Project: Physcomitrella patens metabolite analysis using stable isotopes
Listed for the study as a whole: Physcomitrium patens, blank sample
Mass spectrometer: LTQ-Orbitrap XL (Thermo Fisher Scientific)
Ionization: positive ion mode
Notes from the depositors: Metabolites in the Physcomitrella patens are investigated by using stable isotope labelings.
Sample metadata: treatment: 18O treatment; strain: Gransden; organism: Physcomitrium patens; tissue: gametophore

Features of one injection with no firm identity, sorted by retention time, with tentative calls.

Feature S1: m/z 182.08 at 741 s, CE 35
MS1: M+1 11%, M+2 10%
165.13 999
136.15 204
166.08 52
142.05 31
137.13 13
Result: The ion is C9H12NO3+. A better scan would help confirm this.

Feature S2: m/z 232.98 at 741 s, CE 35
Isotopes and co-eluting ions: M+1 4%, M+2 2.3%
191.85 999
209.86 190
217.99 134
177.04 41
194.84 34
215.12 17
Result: Reads as inorganic or metal-containing ion. (p = 0.65)

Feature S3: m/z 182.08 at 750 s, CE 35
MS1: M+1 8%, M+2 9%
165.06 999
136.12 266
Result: The ion is C9H12NO3+.

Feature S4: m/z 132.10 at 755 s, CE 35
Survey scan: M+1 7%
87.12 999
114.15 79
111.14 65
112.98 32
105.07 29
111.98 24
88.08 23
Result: The ion is C6H14NO2+.

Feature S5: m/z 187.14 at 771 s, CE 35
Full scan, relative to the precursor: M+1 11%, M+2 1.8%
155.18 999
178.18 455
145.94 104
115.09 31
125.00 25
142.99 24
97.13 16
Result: Reads as multiply charged ion. This ion alone may not settle the call. (p = 0.90)

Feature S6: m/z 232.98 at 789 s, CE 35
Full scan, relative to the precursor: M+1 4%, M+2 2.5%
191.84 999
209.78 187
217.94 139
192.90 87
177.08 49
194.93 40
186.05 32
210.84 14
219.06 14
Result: Reads as inorganic or metal-containing ion. A better scan would help confirm this. (p = 0.78)

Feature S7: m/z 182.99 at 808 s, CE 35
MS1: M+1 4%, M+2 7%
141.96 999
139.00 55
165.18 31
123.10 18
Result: Reads as inorganic or metal-containing ion. A better scan would help confirm this. (p = 0.78)

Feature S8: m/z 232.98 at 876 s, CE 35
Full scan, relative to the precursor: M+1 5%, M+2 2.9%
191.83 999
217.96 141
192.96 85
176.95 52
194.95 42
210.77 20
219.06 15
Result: Reads as inorganic or metal-containing ion. (p = 0.80)

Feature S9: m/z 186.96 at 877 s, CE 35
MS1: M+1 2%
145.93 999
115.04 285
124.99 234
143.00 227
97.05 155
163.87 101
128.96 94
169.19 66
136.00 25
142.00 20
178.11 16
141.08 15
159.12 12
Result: Reads as inorganic or metal-containing ion. A better scan would help confirm this. (p = 0.78)

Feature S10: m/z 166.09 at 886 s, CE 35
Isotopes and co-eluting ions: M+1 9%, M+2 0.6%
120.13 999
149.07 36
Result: Tentative composition C9H12NO2+. A better scan would help confirm this.

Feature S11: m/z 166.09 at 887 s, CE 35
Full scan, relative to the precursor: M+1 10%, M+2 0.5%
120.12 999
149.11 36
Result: Tentative composition C9H12NO2+. A better scan would help confirm this.

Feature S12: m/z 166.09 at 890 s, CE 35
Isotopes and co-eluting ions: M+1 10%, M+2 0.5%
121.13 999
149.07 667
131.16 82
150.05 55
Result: Tentative composition C9H12NO2+. A better scan would help confirm this.

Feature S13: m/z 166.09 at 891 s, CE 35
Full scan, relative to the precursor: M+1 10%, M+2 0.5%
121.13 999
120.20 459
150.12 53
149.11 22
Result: Tentative composition C9H12NO2+. A better scan would help confirm this.

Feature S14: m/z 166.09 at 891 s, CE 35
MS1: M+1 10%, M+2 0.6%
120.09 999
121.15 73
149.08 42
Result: Tentative composition C9H12NO2+.

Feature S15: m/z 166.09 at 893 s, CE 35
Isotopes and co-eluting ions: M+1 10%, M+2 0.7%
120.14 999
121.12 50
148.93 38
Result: Tentative composition C9H12NO2+. A better scan would help confirm this.
